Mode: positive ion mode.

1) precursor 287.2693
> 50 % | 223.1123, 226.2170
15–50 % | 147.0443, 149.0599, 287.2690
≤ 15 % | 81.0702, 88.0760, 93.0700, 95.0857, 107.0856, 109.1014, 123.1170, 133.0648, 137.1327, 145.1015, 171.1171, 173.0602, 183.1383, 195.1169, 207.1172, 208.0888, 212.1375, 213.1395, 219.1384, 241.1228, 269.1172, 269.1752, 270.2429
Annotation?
C16H35N2O2+; most likely C16H34N2O2 as [M+H]+. No structure assigned. Eluted at 8.3 min.

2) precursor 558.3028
> 50 % | 185.0925 [C8H13N2O3+]
15–50 % | 89.0597 [C4H9O2+], 117.0911 [C6H13O2+], 153.1276 [C10H17O+], 213.0873 [C9H13N2O4+], 251.1025 [C12H15N2O4+], 296.1240 [C13H18N3O5+], 337.2118 [C18H29N2O4+], 457.2549 [C22H37N2O8+]
≤ 15 % | 84.0443, 87.0442, 99.0442 [C5H7O2+], 102.0549 [C4H8NO2+], 107.0857, 115.0754 [C6H11O2+], 133.0862 [C6H13O3+], 140.0713 [C7H10NO2+], 167.0818 [C8H11N2O2+], 168.0659 [C8H10NO3+], 175.1332 [C9H19O3+], 203.1029 [C8H15N2O4+], 231.0984 [C9H15N2O5+], 241.1183 [C11H17N2O4+], 254.1753 [C14H24NO3+], 270.2214 [C19H28N+], 314.1340, 383.2192 [C19H31N2O6+], 429.2599 [C21H37N2O7+]
Best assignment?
Ion formula probably C26H44N3O10+. Eluted at 8.3 min.

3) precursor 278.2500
> 50 % | 233.1902 [C16H25O+ (loss of C2H7N)]
15–50 % | 278.2478 [C18H32NO+ (precursor)]
≤ 15 % | 135.0805, 162.1041, 163.1119 [C11H15O+], 177.1275
Best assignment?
Ion formula probably C18H32NO+. Eluted at 8.3 min.

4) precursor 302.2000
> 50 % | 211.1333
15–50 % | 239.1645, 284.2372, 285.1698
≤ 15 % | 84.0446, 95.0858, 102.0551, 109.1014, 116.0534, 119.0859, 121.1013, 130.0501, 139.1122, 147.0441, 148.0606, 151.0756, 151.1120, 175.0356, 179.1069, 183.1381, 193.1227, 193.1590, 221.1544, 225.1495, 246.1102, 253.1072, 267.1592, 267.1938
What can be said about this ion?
Small ions: 84.0446 C4H6NO+. Eluted at 8.4 min.

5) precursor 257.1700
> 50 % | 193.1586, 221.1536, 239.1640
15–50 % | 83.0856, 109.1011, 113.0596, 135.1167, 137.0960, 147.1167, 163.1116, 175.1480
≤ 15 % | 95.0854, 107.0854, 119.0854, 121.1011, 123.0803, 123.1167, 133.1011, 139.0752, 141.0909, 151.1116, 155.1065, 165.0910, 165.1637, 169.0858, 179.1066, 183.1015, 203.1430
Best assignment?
Small ions: 165.1637 C12H21+, 135.1167 C10H15+, 123.1167 C9H15+, 121.1011 C9H13+, 109.1011 C8H13+, 107.0854 C8H11+, 95.0854 C7H11+, 83.0856 C6H11+. Eluted at 8.4 min.

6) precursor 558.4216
> 50 % | 117.0912 [C6H13O2+]
15–50 % | 175.1332 [C9H19O3+]
≤ 15 % | 87.0441, 97.0650, 99.0806 [C6H11O+], 101.0963 [C6H13O+], 115.0755 [C6H11O2+], 131.0704, 157.1226, 159.1384, 225.1969, 233.1751 [C12H25O4+], 251.1860, 291.2162, 309.2268, 447.3473, 448.3514, 541.3921
What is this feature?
Tentatively PPG (9), CC(O)COC(C)COC(C)COC(C)COC(C)COC(C)COC(C)COC(C)COC(C)CO (C27H56O10, [M+NH4]+). Likely class: Organooxygen compounds. Eluted at 8.5 min.
Candidates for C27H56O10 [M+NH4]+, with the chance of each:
  0.67 PPG (9), CC(O)COC(C)COC(C)COC(C)COC(C)COC(C)COC(C)COC(C)COC(C)CO
  0.33 other

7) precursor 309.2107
> 50 % | 227.1329 [C10H19N4S+ (loss of C6H10)], 309.2105 [C16H29N4S+ (precursor)]
15–50 % | 145.0544 [C4H9N4S+]
≤ 15 % | 83.0856, 103.0325, 157.0796
Best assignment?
Ion formula probably C16H29N4S+. Eluted at 8.5 min.
Candidates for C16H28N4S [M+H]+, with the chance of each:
  0.14 CN(C)c1nsc(N(C2CCCCC2)C2CCCCC2)n1 (in silico)
  0.86 other

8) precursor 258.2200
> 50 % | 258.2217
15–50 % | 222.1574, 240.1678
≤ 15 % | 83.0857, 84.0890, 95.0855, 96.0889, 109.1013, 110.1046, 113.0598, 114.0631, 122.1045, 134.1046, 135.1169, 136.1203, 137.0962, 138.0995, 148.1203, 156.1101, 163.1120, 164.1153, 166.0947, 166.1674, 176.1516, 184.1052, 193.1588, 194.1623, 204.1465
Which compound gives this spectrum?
Small ions: 135.1169 C10H15+, 109.1013 C8H13+, 95.0855 C7H11+, 83.0857 C6H11+. Eluted at 8.5 min.

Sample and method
Source given for the study: environmental samples
Instrument: Q Exactive
Sample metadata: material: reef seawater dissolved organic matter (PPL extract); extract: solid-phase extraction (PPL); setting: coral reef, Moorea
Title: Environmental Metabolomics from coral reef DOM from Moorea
